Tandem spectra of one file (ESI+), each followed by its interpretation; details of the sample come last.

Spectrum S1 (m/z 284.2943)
212.2369 -> 100 (C14H30N+), 58.0661 -> 82 (C3H8N+), 284.2940 -> 73 (precursor), 219.2163 -> 7, 147.9913 -> 6, 76.9816 -> 6
Call: Likely formula C18H37NO ([M+H]+, ion C18H38NO+). (p = 0.78). RT = 29.2 min

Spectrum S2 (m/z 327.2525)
57.0708 -> 100 (C4H9+), 327.2508 -> 42 (precursor), 127.1118 -> 29 (C8H15O+), 109.1015 -> 15 (C8H13+), 275.8814 -> 7, 56.9445 -> 6, 53.0031 -> 6 (C3HO+), 55.0597 -> 6
Call: Ion formula probably C19H35O4+. RT = 28.0 min

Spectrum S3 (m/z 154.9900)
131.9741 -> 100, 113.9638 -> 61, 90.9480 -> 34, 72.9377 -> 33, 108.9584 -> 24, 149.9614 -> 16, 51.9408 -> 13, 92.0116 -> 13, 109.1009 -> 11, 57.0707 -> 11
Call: Likely inorganic or metal-containing ion. (p = 0.80). RT = 29.6 min

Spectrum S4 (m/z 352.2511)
334.2401 -> 100, 124.0063 -> 86 (C2H6NO3S+), 352.2517 -> 66 (precursor), 95.0861 -> 25 (C7H11+), 252.2686 -> 24 (C17H34N+), 81.0705 -> 18 (C6H9+), 55.0552 -> 13 (C4H7+), 67.0550 -> 11 (C5H7+), 57.0708 -> 10 (C4H9+), 105.9959 -> 10 (C2H4NO2S+)
Call: Likely formula C17H37NO4S ([M+H]+, ion C17H38NO4S+). Class: Organic sulfonic acids and derivatives. (p = 0.97). RT = 27.6 min.
Ranked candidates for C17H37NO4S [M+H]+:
- Capnine, CC(C)CCCCCCCCCCCC(O)C(N)CS(=O)(=O)O, p=0.30
- CCCCCCCCCCCCCCC(O)C(N)CS(=O)(=O)O (in silico), p=0.08
- other, p=0.62

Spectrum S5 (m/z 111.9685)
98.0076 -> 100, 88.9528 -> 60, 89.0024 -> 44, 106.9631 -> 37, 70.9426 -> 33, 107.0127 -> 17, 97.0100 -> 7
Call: Likely inorganic or metal-containing ion. A better scan would help confirm this. (p = 0.77). RT = 29.4 min

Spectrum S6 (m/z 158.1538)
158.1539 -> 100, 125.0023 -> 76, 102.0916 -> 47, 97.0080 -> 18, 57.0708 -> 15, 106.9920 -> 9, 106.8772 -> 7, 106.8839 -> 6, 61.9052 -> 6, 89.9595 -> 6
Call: Likely formula C9H19NO ([M+H]+, ion C9H20NO+). RT = 27.9 min

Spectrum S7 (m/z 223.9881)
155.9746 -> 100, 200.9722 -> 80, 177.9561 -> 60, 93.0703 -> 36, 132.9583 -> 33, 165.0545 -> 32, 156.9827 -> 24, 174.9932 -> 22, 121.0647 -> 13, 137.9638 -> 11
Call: Likely inorganic or metal-containing ion. (p = 0.80). RT = 29.5 min

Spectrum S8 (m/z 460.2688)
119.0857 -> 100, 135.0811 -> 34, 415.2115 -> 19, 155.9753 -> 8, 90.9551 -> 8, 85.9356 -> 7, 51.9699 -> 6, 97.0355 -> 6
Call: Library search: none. Candidate ion formulas, none certain: C26H38NO6+, score 0.64. If C26H38NO6+: fragment formulas: 415.2115 C24H31O6+, 135.0811 C9H11O+, 119.0857 C9H11+. RT = 27.3 min

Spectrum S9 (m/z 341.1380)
183.0289 -> 100 (C8H7O5+), 165.0184 -> 29 (C8H5O4+), 285.0755 -> 27 (C16H13O5+), 341.1387 -> 10 (precursor), 201.2455 -> 8, 159.1658 -> 7, 144.8775 -> 6
Call: [M+H]+ of C20H20O5; probably 6-Prenylnaringenin, CC(C)=CCc1c(O)cc2c(c1O)C(=O)CC(c1ccc(O)cc1)O2 or a near isomer. Class: Flavonoids. (p = 0.87). RT = 27.1 min.
Ranked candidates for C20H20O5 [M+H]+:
- 8-Prenylnaringenin, CC(C)=CCc1c(O)cc(O)c2c1OC(c1ccc(O)cc1)CC2=O, p=0.30
- 6-Prenylnaringenin, CC(C)=CCc1c(O)cc2c(c1O)C(=O)CC(c1ccc(O)cc1)O2, p=0.21
- other, p=0.49

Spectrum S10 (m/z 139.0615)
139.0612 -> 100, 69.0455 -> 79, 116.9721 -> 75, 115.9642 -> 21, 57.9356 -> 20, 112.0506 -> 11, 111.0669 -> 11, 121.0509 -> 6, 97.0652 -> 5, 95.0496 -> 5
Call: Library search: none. Formula: undetermined. Neutral losses: HCN to 112.0506, CO to 111.0669. Low-mass fragments fit 121.0509 C5H5N4+, 112.0506 C4H6N3O+, 111.0669 C4H7N4+, 97.0652 C6H9O+, 95.0496 C6H7O+. RT = 29.0 min

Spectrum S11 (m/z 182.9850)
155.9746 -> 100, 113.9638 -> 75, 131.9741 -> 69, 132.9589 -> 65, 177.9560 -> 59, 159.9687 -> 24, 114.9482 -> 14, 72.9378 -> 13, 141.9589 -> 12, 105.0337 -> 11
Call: Likely inorganic or metal-containing ion. (p = 0.80). RT = 28.9 min

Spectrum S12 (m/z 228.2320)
228.2323 -> 100 (precursor), 57.0707 -> 12 (C4H9+), 154.0168 -> 6
Call: The ion is C14H30NO+. A better scan would help confirm this. (p = 0.95). RT = 28.6 min

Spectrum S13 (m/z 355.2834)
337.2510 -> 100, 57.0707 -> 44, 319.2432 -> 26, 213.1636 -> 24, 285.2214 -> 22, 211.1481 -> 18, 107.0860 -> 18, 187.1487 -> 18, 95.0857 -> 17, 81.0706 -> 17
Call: Ion formula probably C21H39O4+. A better scan would help confirm this. RT = 29.5 min

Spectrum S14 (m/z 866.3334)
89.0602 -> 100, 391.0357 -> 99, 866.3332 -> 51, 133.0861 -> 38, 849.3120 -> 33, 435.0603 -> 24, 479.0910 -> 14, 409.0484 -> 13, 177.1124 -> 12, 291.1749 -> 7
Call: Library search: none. Formula: undetermined. Neutral losses: NH3 to 849.3120. Low-mass fragments fit 133.0861 C6H13O3+, 89.0602 C4H9O2+. Often a marker: 133.0861 (polyethylene glycol unit), 89.0602 (polyethylene glycol unit); isomers are possible. RT = 29.9 min

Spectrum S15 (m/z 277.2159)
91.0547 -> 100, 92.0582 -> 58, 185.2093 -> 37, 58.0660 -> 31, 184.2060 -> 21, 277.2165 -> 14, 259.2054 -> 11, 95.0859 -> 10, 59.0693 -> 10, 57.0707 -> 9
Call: Ion formula probably C18H29O2+. RT = 27.5 min

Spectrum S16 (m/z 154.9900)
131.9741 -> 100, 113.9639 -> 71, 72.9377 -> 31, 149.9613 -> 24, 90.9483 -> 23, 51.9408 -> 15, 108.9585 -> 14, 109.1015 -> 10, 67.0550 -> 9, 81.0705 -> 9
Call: Likely inorganic or metal-containing ion. (p = 0.80). RT = 29.2 min

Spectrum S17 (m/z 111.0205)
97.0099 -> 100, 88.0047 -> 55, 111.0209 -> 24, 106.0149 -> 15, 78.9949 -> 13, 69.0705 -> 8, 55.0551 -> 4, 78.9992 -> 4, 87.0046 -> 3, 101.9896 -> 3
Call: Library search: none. Formula: undetermined. Neutral losses: CH4O to 78.9949. RT = 28.7 min

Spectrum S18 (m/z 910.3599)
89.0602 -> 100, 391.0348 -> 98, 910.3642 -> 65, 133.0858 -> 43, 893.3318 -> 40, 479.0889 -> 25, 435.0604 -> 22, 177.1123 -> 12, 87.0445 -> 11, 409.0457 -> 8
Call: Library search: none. Formula: undetermined. Low-mass fragments fit 89.0602 C4H9O2+, 87.0445 C4H7O2+. Often a marker: 89.0602 (polyethylene glycol unit); isomers are possible. RT = 29.9 min

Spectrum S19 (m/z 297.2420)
279.2311 -> 100, 81.0706 -> 72 (C6H9+), 95.0861 -> 65 (C7H11+), 67.0550 -> 63 (C5H7+), 69.0707 -> 48 (C5H9+), 121.1011 -> 41 (C9H13+), 93.0705 -> 39 (C7H9+), 109.1012 -> 31 (C8H13+), 113.0962 -> 28 (C7H13O+), 107.0859 -> 28 (C8H11+)
Call: The ion is C18H33O3+. (p = 1.00). RT = 29.6 min

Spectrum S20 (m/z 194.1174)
194.1170 -> 100 (precursor), 135.0438 -> 68 (C8H7O2+), 188.9239 -> 40, 149.0597 -> 18 (C9H9O2+), 58.0660 -> 10 (C3H8N+), 170.9148 -> 9, 79.9201 -> 6, 51.9875 -> 6
Call: Tentatively (4-carboxyphenyl)methyl-trimethylazanium, C[N+](C)(C)Cc1ccc(C(=O)O)cc1 (C11H16NO2, [M]+). (p = 0.66). RT = 29.5 min.
Ranked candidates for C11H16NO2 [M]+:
- (4-carboxyphenyl)methyl-trimethylazanium, C[N+](C)(C)Cc1ccc(C(=O)O)cc1, p=0.66
- (3-carboxyphenyl)methyl-trimethylazanium, C[N+](C)(C)Cc1cccc(C(=O)O)c1, p=0.03
- other, p=0.31

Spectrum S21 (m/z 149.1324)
149.1321 -> 100 (precursor), 121.0285 -> 89, 93.0704 -> 62 (C7H9+), 81.0704 -> 52 (C6H9+), 107.0858 -> 46 (C8H11+), 105.0338 -> 25, 67.0549 -> 25 (C5H7+), 65.0394 -> 20 (C5H5+), 79.0544 -> 19 (C6H7+), 97.8757 -> 12
Call: The ion is C11H17+. (p = 1.00). RT = 27.6 min

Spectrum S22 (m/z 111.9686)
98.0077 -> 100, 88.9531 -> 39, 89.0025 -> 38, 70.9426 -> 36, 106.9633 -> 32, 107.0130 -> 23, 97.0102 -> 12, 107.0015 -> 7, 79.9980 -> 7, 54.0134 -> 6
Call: Likely inorganic or metal-containing ion. A better scan would help confirm this. (p = 0.62). RT = 28.8 min

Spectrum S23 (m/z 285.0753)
183.0285 -> 100 (C8H7O5+), 165.0177 -> 24 (C8H5O4+), 285.0756 -> 21 (precursor), 240.2344 -> 9, 103.0912 -> 7, 81.8720 -> 7, 69.0810 -> 7, 151.0340 -> 7, 62.8977 -> 6
Call: Ion formula probably C16H13O5+. (p = 0.84). RT = 28.3 min

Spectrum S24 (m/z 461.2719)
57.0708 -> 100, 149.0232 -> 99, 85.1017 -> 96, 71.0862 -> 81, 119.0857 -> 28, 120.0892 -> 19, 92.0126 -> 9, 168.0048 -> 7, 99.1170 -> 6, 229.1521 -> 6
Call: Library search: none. Formula: undetermined. Low-mass fragments fit 119.0857 C9H11+, 99.1170 C7H15+, 85.1017 C6H13+. RT = 27.4 min

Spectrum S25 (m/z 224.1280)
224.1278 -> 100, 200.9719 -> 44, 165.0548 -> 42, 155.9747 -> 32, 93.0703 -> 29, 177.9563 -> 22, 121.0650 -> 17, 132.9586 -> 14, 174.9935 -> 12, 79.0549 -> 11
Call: Ion formula probably C12H18NO3+. RT = 27.9 min

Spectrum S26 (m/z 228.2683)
228.2677 -> 100 (precursor), 57.0708 -> 27 (C4H9+), 71.0866 -> 13 (C5H11+), 85.1017 -> 10 (C6H13+), 192.1815 -> 8, 146.9614 -> 7, 179.8684 -> 7, 192.8744 -> 6, 168.1489 -> 6, 59.9851 -> 6
Call: The ion is C15H34N+. Class: Organonitrogen compounds. A better scan would help confirm this. (p = 0.98). RT = 28.4 min

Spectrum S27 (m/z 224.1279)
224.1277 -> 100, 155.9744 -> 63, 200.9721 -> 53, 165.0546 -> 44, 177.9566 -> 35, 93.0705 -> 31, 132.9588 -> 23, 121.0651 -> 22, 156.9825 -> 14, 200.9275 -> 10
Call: Ion formula probably C12H18NO3+. Much of the strong signal is not assigned to this ion. RT = 28.9 min

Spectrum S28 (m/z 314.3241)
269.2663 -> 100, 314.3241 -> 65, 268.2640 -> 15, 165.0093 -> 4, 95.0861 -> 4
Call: The ion is C19H41N2O+. What was isolated is the M+1 isotope of that ion. RT = 28.4 min

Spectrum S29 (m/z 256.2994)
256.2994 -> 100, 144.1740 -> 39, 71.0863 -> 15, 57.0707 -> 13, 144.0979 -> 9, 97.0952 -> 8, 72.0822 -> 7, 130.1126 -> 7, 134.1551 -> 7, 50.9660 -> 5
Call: Ion formula probably C17H38N+. This spectrum alone may not be enough to confirm it. RT = 28.7 min

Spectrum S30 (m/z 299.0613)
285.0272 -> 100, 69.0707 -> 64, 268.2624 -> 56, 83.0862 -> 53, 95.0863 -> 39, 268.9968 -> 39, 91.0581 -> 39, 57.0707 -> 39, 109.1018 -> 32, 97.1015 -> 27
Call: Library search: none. Formula: undetermined. Low-mass fragments fit 97.1015 C7H13+, 83.0862 C6H11+. RT = 29.4 min

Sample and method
MS platform: Q Exactive
Material: sewage sludge
Method: iterative inclusion list acquisition
Data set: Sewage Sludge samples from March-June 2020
